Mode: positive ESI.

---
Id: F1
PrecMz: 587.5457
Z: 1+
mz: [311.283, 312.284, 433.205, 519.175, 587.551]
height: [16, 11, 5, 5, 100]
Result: The ion is C36H72N2NaO2+. Another ion of the same compound would help confirm this. RT 166 s.

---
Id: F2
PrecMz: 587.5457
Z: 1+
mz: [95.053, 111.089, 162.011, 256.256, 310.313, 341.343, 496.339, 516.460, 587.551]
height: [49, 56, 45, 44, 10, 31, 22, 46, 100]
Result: The ion is C36H72N2NaO2+. Another ion of the same compound would help confirm this. RT 166 s.

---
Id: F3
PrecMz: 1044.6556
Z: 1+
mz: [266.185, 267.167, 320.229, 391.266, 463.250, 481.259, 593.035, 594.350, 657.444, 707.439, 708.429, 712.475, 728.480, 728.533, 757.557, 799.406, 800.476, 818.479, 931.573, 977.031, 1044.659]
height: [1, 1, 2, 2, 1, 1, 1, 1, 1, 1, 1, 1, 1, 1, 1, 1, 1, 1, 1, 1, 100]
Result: [M+Na]+ of C52H91N7O13; probably Surfactin B, CC(C)CCCCCCCCC1CC(=O)NC(CCC(=O)O)C(=O)NC(CC(C)C)C(=O)NC(CC(C)C)C(=O)NC(C(C)C)C(=O)NC(CC(=O)O)C(=O)NC(CC(C)C)C(=O)NC(CC(C)C)C(=O)O1 or a near isomer. Likely class: Peptidomimetics. Confidence 0.90. RT 167 s.
Peaks: 799.406 C39H60N4NaO12+; 1044.659 precursor
Structure candidates for C52H91N7O13 [M+Na]+, most likely first: Surfactin B, CC(C)CCCCCCCCC1CC(=O)NC(CCC(=O)O)C(=O)NC(CC(C)C)C(=O)NC(CC(C)C)C(=O)NC(C(C)C)C(=O)NC(CC(=O)O)C(=O)NC(CC(C)C)C(=O)NC(CC(C)C)C(=O)O1, p=26%; CCC(C)C1NC(=O)C(CC(C)C)NC(=O)C(CC(=O)O)NC(=O)C(C(C)C)NC(=O)C(CC(C)C)NC(=O)C(CC(C)C)NC(=O)C(CCC(=O)O)NC(=O)CC(CCCCCCCCC(C)C)OC1=O, p=17%; CCC(C)CCCCCCCC1CC(=O)NC(CCC(=O)O)C(=O)NC(CC(C)C)C(=O)NC(CC(C)C)C(=O)NC(C(C)C)C(=O)NC(CC(=O)O)C(=O)NC(CC(C)C)C(=O)NC(CC(C)C)C(=O)O1, p=11%; Surfactin, CCCCCCCCCCCC1CC(=O)NC(CCC(=O)O)C(=O)NC(CC(C)C)C(=O)NC(CC(C)C)C(=O)NC(C(C)C)C(=O)NC(CC(=O)O)C(=O)NC(CC(C)C)C(=O)NC(CC(C)C)C(=O)O1, p=9%; CCCCCCCCCCCCCC1OC(=O)C(CC(C)C)NC(=O)C(CC(C)C)NC(=O)C(CC(=O)O)NC(=O)C(C(C)C)NC(=O)C(CC(C)C)NC(=O)C(C(C)C)NC(=O)C(CCC(=O)O)NC1=O, p=3%; other, p=34%

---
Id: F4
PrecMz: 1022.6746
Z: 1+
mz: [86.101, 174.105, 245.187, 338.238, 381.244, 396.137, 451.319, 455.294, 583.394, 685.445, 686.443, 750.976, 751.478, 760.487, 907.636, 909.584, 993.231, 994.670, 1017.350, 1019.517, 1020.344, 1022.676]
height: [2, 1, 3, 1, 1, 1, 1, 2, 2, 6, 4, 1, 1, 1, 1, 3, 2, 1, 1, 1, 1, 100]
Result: Tentatively Surfactin B, CC(C)CCCCCCCCC1CC(=O)NC(CCC(=O)O)C(=O)NC(CC(C)C)C(=O)NC(CC(C)C)C(=O)NC(C(C)C)C(=O)NC(CC(=O)O)C(=O)NC(CC(C)C)C(=O)NC(CC(C)C)C(=O)O1 or a related isomer (C52H91N7O13, [M+H]+). Confidence 0.51. RT 167 s.
Peaks: 338.238 C13H32N5O5+; 1022.676 precursor
Structure candidates for C52H91N7O13 [M+H]+, most likely first: Surfactin B, CC(C)CCCCCCCCC1CC(=O)NC(CCC(=O)O)C(=O)NC(CC(C)C)C(=O)NC(CC(C)C)C(=O)NC(C(C)C)C(=O)NC(CC(=O)O)C(=O)NC(CC(C)C)C(=O)NC(CC(C)C)C(=O)O1, p=13%; other, p=87%

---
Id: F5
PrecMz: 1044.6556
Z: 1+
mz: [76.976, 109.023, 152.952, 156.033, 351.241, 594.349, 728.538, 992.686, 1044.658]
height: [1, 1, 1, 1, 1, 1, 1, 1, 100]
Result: [M+Na]+ of C52H91N7O13; probably Surfactin B, CC(C)CCCCCCCCC1CC(=O)NC(CCC(=O)O)C(=O)NC(CC(C)C)C(=O)NC(CC(C)C)C(=O)NC(C(C)C)C(=O)NC(CC(=O)O)C(=O)NC(CC(C)C)C(=O)NC(CC(C)C)C(=O)O1 or a near isomer. Confidence 0.74. RT 168 s.
Structure candidates for C52H91N7O13 [M+Na]+, most likely first: Surfactin, CCCCCCCCCCCC1CC(=O)NC(CCC(=O)O)C(=O)NC(CC(C)C)C(=O)NC(CC(C)C)C(=O)NC(C(C)C)C(=O)NC(CC(=O)O)C(=O)NC(CC(C)C)C(=O)NC(CC(C)C)C(=O)O1, p=16%; Surfactin B, CC(C)CCCCCCCCC1CC(=O)NC(CCC(=O)O)C(=O)NC(CC(C)C)C(=O)NC(CC(C)C)C(=O)NC(C(C)C)C(=O)NC(CC(=O)O)C(=O)NC(CC(C)C)C(=O)NC(CC(C)C)C(=O)O1, p=7%; CCCCCCCCCCCCC1CC(=O)NC(CCC(=O)O)C(=O)NC(C(C)C)C(=O)NC(CC(C)C)C(=O)NC(C(C)C)C(=O)NC(CC(=O)O)C(=O)NC(CC(C)C)C(=O)NC(CC(C)C)C(=O)O1, p=4%; Gageopeptin B, CCC(C)CCCCCCCCCCC1CC(=O)NC(CCC(=O)O)C(=O)NC(C(C)C)C(=O)NC(CC(C)C)C(=O)NC(C)C(=O)NC(CC(=O)O)C(=O)NC(CC(C)C)C(=O)NC(CC(C)C)C(=O)O1, p=4%; other, p=69%

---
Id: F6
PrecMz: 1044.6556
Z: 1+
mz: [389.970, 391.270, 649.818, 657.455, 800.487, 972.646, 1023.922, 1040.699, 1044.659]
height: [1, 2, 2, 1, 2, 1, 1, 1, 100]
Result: Tentatively Surfactin B, CC(C)CCCCCCCCC1CC(=O)NC(CCC(=O)O)C(=O)NC(CC(C)C)C(=O)NC(CC(C)C)C(=O)NC(C(C)C)C(=O)NC(CC(=O)O)C(=O)NC(CC(C)C)C(=O)NC(CC(C)C)C(=O)O1 or a related isomer (C52H91N7O13, [M+Na]+). Confidence 0.63. RT 168 s.
Structure candidates for C52H91N7O13 [M+Na]+, most likely first: Surfactin B, CC(C)CCCCCCCCC1CC(=O)NC(CCC(=O)O)C(=O)NC(CC(C)C)C(=O)NC(CC(C)C)C(=O)NC(C(C)C)C(=O)NC(CC(=O)O)C(=O)NC(CC(C)C)C(=O)NC(CC(C)C)C(=O)O1, p=20%; Surfactin, CCCCCCCCCCCC1CC(=O)NC(CCC(=O)O)C(=O)NC(CC(C)C)C(=O)NC(CC(C)C)C(=O)NC(C(C)C)C(=O)NC(CC(=O)O)C(=O)NC(CC(C)C)C(=O)NC(CC(C)C)C(=O)O1, p=4%; other, p=76%

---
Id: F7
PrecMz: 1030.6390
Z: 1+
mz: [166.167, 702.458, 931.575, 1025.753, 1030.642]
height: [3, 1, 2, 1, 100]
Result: Best ion formula, uncertain: C51H89N7NaO13+. This scan alone may not settle the call. RT 168 s.

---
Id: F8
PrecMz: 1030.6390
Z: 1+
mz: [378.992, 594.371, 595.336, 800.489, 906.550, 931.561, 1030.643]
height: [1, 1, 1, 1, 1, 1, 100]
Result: C51H89N7NaO13+; most likely C51H89N7O13 as [M+Na]+. No structure assigned. Likely class: Peptidomimetics. This scan alone may not settle the call. Confidence 0.74. RT 168 s.
Structure candidates for C51H89N7O13 [M+Na]+, most likely first: Surfactin A, CC(C)CCCCCCCC1CC(=O)NC(CCC(=O)O)C(=O)NC(CC(C)C)C(=O)NC(CC(C)C)C(=O)NC(C(C)C)C(=O)NC(CC(=O)O)C(=O)NC(CC(C)C)C(=O)NC(CC(C)C)C(=O)O1, p=30%; CCC(C)CCCCCCC1CC(=O)NC(CCC(=O)O)C(=O)NC(CC(C)C)C(=O)NC(CC(C)C)C(=O)NC(C(C)C)C(=O)NC(CC(=O)O)C(=O)NC(CC(C)C)C(=O)NC(CC(C)C)C(=O)O1, p=11%; CCC(C)CCCCCCC1CC(=O)NC(CCC(=O)O)C(=O)NC(CC(C)C)C(=O)NC(CC(C)C)C(=O)NC(C(C)C)C(=O)NC(CC(=O)O)C(=O)NC(CC(C)C)C(=O)NC(C(C)CC)C(=O)O1, p=3%; other, p=56%

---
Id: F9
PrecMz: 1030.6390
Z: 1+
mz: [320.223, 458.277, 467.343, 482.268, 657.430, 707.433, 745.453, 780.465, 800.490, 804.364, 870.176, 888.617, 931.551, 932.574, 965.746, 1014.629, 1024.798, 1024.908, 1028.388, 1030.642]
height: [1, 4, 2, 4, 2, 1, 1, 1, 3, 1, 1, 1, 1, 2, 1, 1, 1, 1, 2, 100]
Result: Best ion formula, uncertain: C51H89N7NaO13+. This scan alone may not settle the call. Confidence 0.72. RT 168 s.
Structure candidates for C51H89N7O13 [M+Na]+, most likely first: Surfactin A, CC(C)CCCCCCCC1CC(=O)NC(CCC(=O)O)C(=O)NC(CC(C)C)C(=O)NC(CC(C)C)C(=O)NC(C(C)C)C(=O)NC(CC(=O)O)C(=O)NC(CC(C)C)C(=O)NC(CC(C)C)C(=O)O1, p=24%; CCC(C)CCCCCCC1CC(=O)NC(CCC(=O)O)C(=O)NC(CC(C)C)C(=O)NC(CC(C)C)C(=O)NC(C(C)C)C(=O)NC(CC(=O)O)C(=O)NC(CC(C)C)C(=O)NC(CC(C)C)C(=O)O1, p=6%; other, p=70%

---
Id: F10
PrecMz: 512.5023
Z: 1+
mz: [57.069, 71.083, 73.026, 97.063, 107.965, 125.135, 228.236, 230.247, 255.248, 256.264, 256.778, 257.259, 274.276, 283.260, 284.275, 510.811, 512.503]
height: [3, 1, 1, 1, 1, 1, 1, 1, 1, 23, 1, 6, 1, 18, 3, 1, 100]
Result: Best ion formula, uncertain: C32H66NO3+. This scan alone may not settle the call. Confidence 0.77. RT 169 s.
Peaks: 57.069 C4H9+; 256.264 C16H34NO+; 274.276 C16H36NO2+; 283.260 C18H35O2+; 512.503 precursor

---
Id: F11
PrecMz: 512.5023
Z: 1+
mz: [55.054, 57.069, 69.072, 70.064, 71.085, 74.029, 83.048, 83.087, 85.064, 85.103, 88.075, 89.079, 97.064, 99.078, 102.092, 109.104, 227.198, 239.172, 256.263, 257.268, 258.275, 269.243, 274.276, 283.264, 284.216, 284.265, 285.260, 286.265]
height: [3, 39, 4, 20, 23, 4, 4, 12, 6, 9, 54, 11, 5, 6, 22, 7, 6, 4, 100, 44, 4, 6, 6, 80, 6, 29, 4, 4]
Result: Best ion formula, uncertain: C32H66NO3+. Confidence 0.83. RT 169 s.
Peaks: 57.069 C4H9+; 70.064 C4H8N+; 71.085 C5H11+; 85.064 C5H9O+; 88.075 C4H10NO+; 97.064 C6H9O+; 102.092 C5H12NO+; 227.198 C14H27O2+; 256.263 C16H34NO+; 283.264 C18H35O2+

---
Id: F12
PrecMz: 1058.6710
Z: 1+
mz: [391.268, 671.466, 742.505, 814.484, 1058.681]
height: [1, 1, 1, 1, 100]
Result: Tentatively CCC(C)CCCCCCCCC1CC(O)=NC(CCC(=O)O)C(O)=NC(CC(C)C)C(O)=NC(CC(C)C)C(O)=NC(C(C)C)C(O)=NC(CC(=O)O)C(O)=NC(CC(C)C)C(O)=NC(CC(C)C)C(=O)O1 or a related isomer (C53H93N7O13, [M+Na]+). Likely class: Peptidomimetics. Confidence 0.51. RT 169 s.
Structure candidates for C53H93N7O13 [M+Na]+, most likely first: Surfactin C, CC(C)CCCCCCCCCC1CC(O)=NC(CCC(=O)O)C(O)=NC(CC(C)C)C(O)=NC(CC(C)C)C(O)=NC(C(C)C)C(O)=NC(CC(=O)O)C(O)=NC(CC(C)C)C(O)=NC(CC(C)C)C(=O)O1, p=30%; CCC(C)CCCCCCCCC1CC(O)=NC(CCC(=O)O)C(O)=NC(CC(C)C)C(O)=NC(CC(C)C)C(O)=NC(C(C)C)C(O)=NC(CC(=O)O)C(O)=NC(CC(C)C)C(O)=NC(CC(C)C)C(=O)O1, p=3%; other, p=67%

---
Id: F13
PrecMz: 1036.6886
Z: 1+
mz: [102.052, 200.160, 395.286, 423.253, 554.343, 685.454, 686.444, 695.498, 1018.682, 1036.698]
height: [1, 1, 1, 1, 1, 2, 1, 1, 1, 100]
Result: C53H94N7O13+; most likely C53H93N7O13 as [M+H]+. No structure assigned. Likely class: Peptidomimetics. Confidence 1.00. RT 170 s.
Peaks: 200.160 C7H18N7+; 1018.682 C53H92N7O12+ loss of H2O; 1036.698 precursor
Structure candidates for C53H93N7O13 [M+H]+, most likely first: CC(C)CCCCCCCCCCC1OC(=O)C(CC(C)C)NC(=O)C(CC(C)C)NC(=O)C(CC(=O)O)NC(=O)C(C(C)C)NC(=O)C(CC(C)C)NC(=O)C(CC(C)C)NC(=O)C(CCC(=O)O)NC1=O, p=7%; CCC(C)CCCCCCCCC1CC(O)=NC(CCC(=O)O)C(O)=NC(CC(C)C)C(O)=NC(CC(C)C)C(O)=NC(C(C)C)C(O)=NC(CC(=O)O)C(O)=NC(CC(C)C)C(O)=NC(CC(C)C)C(=O)O1, p=5%; CCCCCCCCCCCCC1CC(=O)NC(CCC(=O)O)C(=O)NC(CC(C)C)C(=O)NC(CC(C)C)C(=O)NC(C(C)C)C(=O)NC(CC(=O)O)C(=O)NC(CC(C)C)C(=O)NC(CC(C)C)C(=O)O1, p=4%; other, p=84%

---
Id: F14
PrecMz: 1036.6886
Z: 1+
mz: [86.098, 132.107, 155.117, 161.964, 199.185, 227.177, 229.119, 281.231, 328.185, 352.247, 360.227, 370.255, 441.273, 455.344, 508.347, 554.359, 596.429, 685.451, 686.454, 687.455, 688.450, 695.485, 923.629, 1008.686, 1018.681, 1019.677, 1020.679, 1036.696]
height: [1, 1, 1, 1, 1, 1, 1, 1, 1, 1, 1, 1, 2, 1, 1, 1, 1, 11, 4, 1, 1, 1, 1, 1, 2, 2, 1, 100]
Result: C53H94N7O13+; most likely C53H93N7O13 as [M+H]+. No structure assigned. Likely class: Peptidomimetics. Confidence 1.00. RT 170 s.
Peaks: 155.117 C8H15N2O+; 923.629 C49H87N4O12+; 1018.681 C53H92N7O12+ loss of H2O; 1036.696 precursor
Structure candidates for C53H93N7O13 [M+H]+, most likely first: Surfactin C, CC(C)CCCCCCCCCC1CC(O)=NC(CCC(=O)O)C(O)=NC(CC(C)C)C(O)=NC(CC(C)C)C(O)=NC(C(C)C)C(O)=NC(CC(=O)O)C(O)=NC(CC(C)C)C(O)=NC(CC(C)C)C(=O)O1, p=30%; CC(C)CCCCCCCCCCC1OC(=O)C(CC(C)C)NC(=O)C(CC(C)C)NC(=O)C(CC(=O)O)NC(=O)C(C(C)C)NC(=O)C(CC(C)C)NC(=O)C(CC(C)C)NC(=O)C(CCC(=O)O)NC1=O, p=19%; CCC(C)CCCCCCCCC1CC(O)=NC(CCC(=O)O)C(O)=NC(CC(C)C)C(O)=NC(CC(C)C)C(O)=NC(C(C)C)C(O)=NC(CC(=O)O)C(O)=NC(CC(C)C)C(O)=NC(CC(C)C)C(=O)O1, p=7%; [Ile7]-surfactin, CCC(C)C1NC(=O)C(CC(C)C)NC(=O)C(CC(=O)O)NC(=O)C(C(C)C)NC(=O)C(CC(C)C)NC(=O)C(CC(C)C)NC(=O)C(CCC(=O)O)NC(=O)CC(CCCCCCCCCC(C)C)OC1=O, p=5%; CCCCCCCCCCCCC1CC(=O)NC(CCC(=O)O)C(=O)NC(CC(C)C)C(=O)NC(CC(C)C)C(=O)NC(C(C)C)C(=O)NC(CC(=O)O)C(=O)NC(CC(C)C)C(=O)NC(CC(C)C)C(=O)O1, p=5%; other, p=34%

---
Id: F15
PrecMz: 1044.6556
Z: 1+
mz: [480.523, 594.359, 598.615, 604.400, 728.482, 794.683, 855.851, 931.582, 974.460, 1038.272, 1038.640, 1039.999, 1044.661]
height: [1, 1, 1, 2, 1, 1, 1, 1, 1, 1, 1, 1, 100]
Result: [M+Na]+ of C52H91N7O13; probably Surfactin B, CC(C)CCCCCCCCC1CC(=O)NC(CCC(=O)O)C(=O)NC(CC(C)C)C(=O)NC(CC(C)C)C(=O)NC(C(C)C)C(=O)NC(CC(=O)O)C(=O)NC(CC(C)C)C(=O)NC(CC(C)C)C(=O)O1 or a near isomer. Likely class: Peptidomimetics. This scan alone may not settle the call. Confidence 0.76. RT 170 s.
Peaks: 480.523 C31H66N3+; 598.615 C38H80NO3+; 1044.661 precursor
Structure candidates for C52H91N7O13 [M+Na]+, most likely first: Surfactin, CCCCCCCCCCCC1CC(=O)NC(CCC(=O)O)C(=O)NC(CC(C)C)C(=O)NC(CC(C)C)C(=O)NC(C(C)C)C(=O)NC(CC(=O)O)C(=O)NC(CC(C)C)C(=O)NC(CC(C)C)C(=O)O1, p=30%; Surfactin B, CC(C)CCCCCCCCC1CC(=O)NC(CCC(=O)O)C(=O)NC(CC(C)C)C(=O)NC(CC(C)C)C(=O)NC(C(C)C)C(=O)NC(CC(=O)O)C(=O)NC(CC(C)C)C(=O)NC(CC(C)C)C(=O)O1, p=9%; other, p=61%

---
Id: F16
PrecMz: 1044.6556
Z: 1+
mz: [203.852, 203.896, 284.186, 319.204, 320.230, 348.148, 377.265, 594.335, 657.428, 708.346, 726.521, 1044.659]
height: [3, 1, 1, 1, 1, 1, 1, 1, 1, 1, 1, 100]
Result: Best ion formula, uncertain: C52H91N7NaO13+. This scan alone may not settle the call. Confidence 0.70. RT 170 s.
Structure candidates for C52H91N7O13 [M+Na]+, most likely first: Surfactin, CCCCCCCCCCCC1CC(=O)NC(CCC(=O)O)C(=O)NC(CC(C)C)C(=O)NC(CC(C)C)C(=O)NC(C(C)C)C(=O)NC(CC(=O)O)C(=O)NC(CC(C)C)C(=O)NC(CC(C)C)C(=O)O1, p=9%; Surfactin B, CC(C)CCCCCCCCC1CC(=O)NC(CCC(=O)O)C(=O)NC(CC(C)C)C(=O)NC(CC(C)C)C(=O)NC(C(C)C)C(=O)NC(CC(=O)O)C(=O)NC(CC(C)C)C(=O)NC(CC(C)C)C(=O)O1, p=5%; other, p=86%

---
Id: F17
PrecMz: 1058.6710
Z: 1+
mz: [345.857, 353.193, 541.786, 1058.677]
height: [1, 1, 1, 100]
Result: Best ion formula, uncertain: C53H93N7NaO13+. RT 171 s.

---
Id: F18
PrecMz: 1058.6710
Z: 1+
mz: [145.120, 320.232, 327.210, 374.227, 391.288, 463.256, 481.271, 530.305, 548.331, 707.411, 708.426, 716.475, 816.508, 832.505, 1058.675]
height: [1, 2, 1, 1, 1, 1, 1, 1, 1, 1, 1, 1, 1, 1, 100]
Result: C53H93N7NaO13+; most likely C53H93N7O13 as [M+Na]+. No structure assigned. Likely class: Peptidomimetics. Confidence 0.83. RT 171 s.
Structure candidates for C53H93N7O13 [M+Na]+, most likely first: Surfactin C, CC(C)CCCCCCCCCC1CC(O)=NC(CCC(=O)O)C(O)=NC(CC(C)C)C(O)=NC(CC(C)C)C(O)=NC(C(C)C)C(O)=NC(CC(=O)O)C(O)=NC(CC(C)C)C(O)=NC(CC(C)C)C(=O)O1, p=30%; other, p=70%

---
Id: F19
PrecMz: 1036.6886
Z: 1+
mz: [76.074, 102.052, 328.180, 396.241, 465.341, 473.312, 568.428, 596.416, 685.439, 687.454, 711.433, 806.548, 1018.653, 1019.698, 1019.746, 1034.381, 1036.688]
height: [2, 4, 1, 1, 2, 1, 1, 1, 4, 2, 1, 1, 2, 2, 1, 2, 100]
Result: Best ion formula, uncertain: C53H94N7O13+. Likely class: Peptidomimetics. Confidence 0.60. RT 171 s.
Peaks: 76.074 C3H10NO+; 1036.688 precursor

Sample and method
Sample origin: Antarctic bacteria
Acquired on: Agilent QTOF
Study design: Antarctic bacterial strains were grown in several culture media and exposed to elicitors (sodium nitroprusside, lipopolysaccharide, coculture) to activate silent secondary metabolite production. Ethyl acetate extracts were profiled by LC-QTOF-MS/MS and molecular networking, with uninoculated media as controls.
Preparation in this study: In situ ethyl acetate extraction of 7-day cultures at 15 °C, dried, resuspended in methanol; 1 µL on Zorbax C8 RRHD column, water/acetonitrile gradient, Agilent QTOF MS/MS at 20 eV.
Treatment: sodium nitroprusside (SNP)
Medium: CGA
Study: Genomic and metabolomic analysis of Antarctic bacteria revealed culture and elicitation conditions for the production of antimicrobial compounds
